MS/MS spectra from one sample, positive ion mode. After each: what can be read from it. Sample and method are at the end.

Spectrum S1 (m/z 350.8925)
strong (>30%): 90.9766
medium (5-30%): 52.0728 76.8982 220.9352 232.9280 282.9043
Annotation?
Reads as inorganic or metal-containing ion. Estimated probability 0.80. RT 1.2 min.

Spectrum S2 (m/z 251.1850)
strong (>30%): 59.0496 [C3H7O+]
medium (5-30%): 57.0339 [C3H5O+] 117.0908 [C6H13O2+] 193.0837
weak (<5%): 80.9480 191.0700 251.1854 [precursor]
Best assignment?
Tentatively Tetrapropylene glycol, CC(O)COC(C)COC(C)COC(C)CO or a related isomer (C12H26O5, [M+H]+). Class: Organooxygen compounds. Estimated probability 0.51. RT 2.0 min.
Chance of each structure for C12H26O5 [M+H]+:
- Tetrapropylene glycol, CC(O)COC(C)COC(C)COC(C)CO: 0.32
- CC(O)COCC(C)OC(C)COCC(C)O: 0.07
- 1-[2-[2-(2-hydroxypropoxy)propoxy]propoxy]propan-2-ol, CC(O)COCC(C)OCC(C)OCC(C)O: 0.06
- 3-[3-[3-(3-hydroxypropoxy)propoxy]propoxy]propan-1-ol, OCCCOCCCOCCCOCCCO: 0.04
- not listed: 0.51

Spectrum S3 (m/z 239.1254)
strong (>30%): 89.0596 [C4H9O2+] 90.9768 133.0859 [C6H13O3+] 165.0888 [C8H14NaO2+ (loss of C3H6O2)] 239.1256 [precursor]
medium (5-30%): 81.0701 [C6H9+] 83.0969 84.0339 84.9598 85.0284 [C4H5O2+] 85.0651 [C5H9O+] 95.0858 [C7H11+] 97.0644 [C6H9O+] 109.0648 [C7H9O+] 111.0802 [C7H11O+] 113.0599 [C6H9O2+] 121.1014 [C9H13+] 123.0421 [C5H8NaO2+] 123.0805 [C8H11O+] 137.0967 [C9H13O+] 139.0752 [C8H11O2+] 158.0274 161.0970 [C11H13O+ (loss of H7NaO3)] 163.0758 179.1059 [C11H15O2+ (loss of H5NaO2)] 180.1054 181.0846 [C8H14NaO3+ (loss of C3H6O)] 193.1220 197.9829 203.1074 221.1161 234.9610
Annotation?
Ion formula probably C11H20NaO4+. The call may need more than this one scan. Estimated probability 0.74. RT 2.1 min.

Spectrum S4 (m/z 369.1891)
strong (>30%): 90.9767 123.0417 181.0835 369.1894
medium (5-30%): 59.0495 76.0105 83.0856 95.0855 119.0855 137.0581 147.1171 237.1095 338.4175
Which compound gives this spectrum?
No formula scored well. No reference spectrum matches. RT 2.1 min.

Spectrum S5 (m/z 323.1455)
strong (>30%): 209.0782 [C9H14NaO4+] 323.1459 [precursor]
medium (5-30%): 123.0413 [C5H8NaO2+] 123.0807 [C8H11O+] 235.1309 [C12H20NaO3+ (loss of C3H4O3)] 250.9386 300.9118 305.1711
weak (<5%): 50.0261 51.9536 94.8664 108.0528 121.0628 [C6H10NaO+] 146.9033
What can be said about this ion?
Ion formula probably C15H24NaO6+. A better scan would help confirm this. Estimated probability 0.79. RT 2.2 min.

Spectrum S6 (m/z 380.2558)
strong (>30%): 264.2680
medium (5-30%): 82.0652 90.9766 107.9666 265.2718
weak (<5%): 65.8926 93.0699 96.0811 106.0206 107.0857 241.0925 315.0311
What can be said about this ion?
No formula scored well. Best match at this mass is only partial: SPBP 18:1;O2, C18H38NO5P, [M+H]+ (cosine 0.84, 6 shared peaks). RT 2.4 min.

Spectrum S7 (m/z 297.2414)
strong (>30%): 67.0546 [C5H7+] 81.0700 [C6H9+] 95.0857 [C7H11+] 109.1012 [C8H13+] 279.2311 [C18H31O2+ (loss of H2O)]
medium (5-30%): 55.0548 [C4H7+] 57.0339 [C3H5O+] 57.0704 [C4H9+] 69.0703 [C5H9+] 71.0494 [C4H7O+] 80.9486 82.9448 83.0858 [C6H11+] 85.0649 [C5H9O+] 90.9768 91.0544 [C7H7+] 93.0699 [C7H9+] 95.0491 [C6H7O+] 97.1009 [C7H13+] 99.0810 [C6H11O+] 105.0688 107.0854 [C8H11+] 118.1207 119.0861 [C9H11+] 121.1012 [C9H13+] 123.0800 [C8H11O+] 123.1169 [C9H15+] 125.0954 [C8H13O+] 135.1166 [C10H15+] 149.1325 [C11H17+] 161.1321 [C12H17+] 163.1114 [C11H15O+] 163.1483 [C12H19+] 173.1314 261.2214 [C18H29O+ (loss of 2 H2O)] 280.2342
What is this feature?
A weak lead: FA 18:2;O, C18H32O3, [M+H]+. Estimated probability 0.53. RT 2.4 min.

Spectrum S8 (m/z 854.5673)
strong (>30%): 86.0963 [C5H12N+] 146.9816 [C2H5NaO4P+] 671.5012
medium (5-30%): 67.0542 [C5H7+] 71.0732 79.0544 [C6H7+] 81.0698 [C6H9+] 93.0696 [C7H9+] 95.0854 [C7H11+] 105.0698 [C8H9+] 184.0728 453.4583 577.5222 795.5143
weak (<5%): 83.0855 [C6H11+]
Best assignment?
A weak lead: PC 40:7, C48H82NO8P, [M+Na]+. Estimated probability 0.59. RT 2.4 min.

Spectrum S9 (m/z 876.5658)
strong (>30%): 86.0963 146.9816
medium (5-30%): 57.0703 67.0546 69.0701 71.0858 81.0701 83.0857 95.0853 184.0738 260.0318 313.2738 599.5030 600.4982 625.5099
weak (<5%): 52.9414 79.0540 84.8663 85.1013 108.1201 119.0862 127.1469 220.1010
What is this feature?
No formula scored well. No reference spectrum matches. RT 2.4 min.

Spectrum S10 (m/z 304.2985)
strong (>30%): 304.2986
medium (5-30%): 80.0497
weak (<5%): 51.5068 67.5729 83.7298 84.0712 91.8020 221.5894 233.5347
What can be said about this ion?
Ion formula probably C21H38N+. A better scan would help confirm this. RT 2.7 min.

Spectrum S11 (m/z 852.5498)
strong (>30%): 86.0965 [C5H12N+] 146.9818 [C2H5NaO4P+]
medium (5-30%): 67.0546 [C5H7+] 208.8386 278.2055 553.6715 669.4822
What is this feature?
A weak lead: PC 40:8, C48H80NO8P, [M+Na]+. Estimated probability 0.51. RT 5.8 min.

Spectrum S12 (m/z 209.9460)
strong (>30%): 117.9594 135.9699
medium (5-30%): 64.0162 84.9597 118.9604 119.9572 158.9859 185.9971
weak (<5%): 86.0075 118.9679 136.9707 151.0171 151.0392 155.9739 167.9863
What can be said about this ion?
Reads as inorganic or metal-containing ion. Estimated probability 0.80. RT 6.0 min.

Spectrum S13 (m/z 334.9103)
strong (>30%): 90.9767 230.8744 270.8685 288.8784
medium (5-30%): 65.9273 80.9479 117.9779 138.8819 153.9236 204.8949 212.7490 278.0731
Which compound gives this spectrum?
Reads as inorganic or metal-containing ion. Estimated probability 0.80. RT 6.0 min.

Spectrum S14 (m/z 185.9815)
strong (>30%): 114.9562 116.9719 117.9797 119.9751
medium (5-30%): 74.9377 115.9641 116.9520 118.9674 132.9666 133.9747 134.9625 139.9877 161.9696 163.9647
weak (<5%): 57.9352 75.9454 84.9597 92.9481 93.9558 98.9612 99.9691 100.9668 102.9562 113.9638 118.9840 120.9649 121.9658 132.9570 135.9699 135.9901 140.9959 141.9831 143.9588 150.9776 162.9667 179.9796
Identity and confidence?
Reads as inorganic or metal-containing ion. Estimated probability 0.80. RT 6.0 min.

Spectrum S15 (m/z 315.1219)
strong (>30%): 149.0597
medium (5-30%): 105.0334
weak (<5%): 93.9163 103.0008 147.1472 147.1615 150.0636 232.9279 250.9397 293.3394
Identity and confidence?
Ranked ion formulas (unconfirmed): C18H19O5+ (score 0.63, explains 49%). Top candidate: [M+H]+ of C18H18O5. Assuming C18H19O5+: assigned ions: 149.0597 C9H9O2+, 105.0334 C7H5O+. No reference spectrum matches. RT 7.1 min.

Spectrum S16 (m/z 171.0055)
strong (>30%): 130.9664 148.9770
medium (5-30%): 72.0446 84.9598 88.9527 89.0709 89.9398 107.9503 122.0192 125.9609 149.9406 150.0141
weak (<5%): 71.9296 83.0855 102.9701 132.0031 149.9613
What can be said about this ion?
Reads as inorganic or metal-containing ion. Estimated probability 0.80. RT 7.3 min.
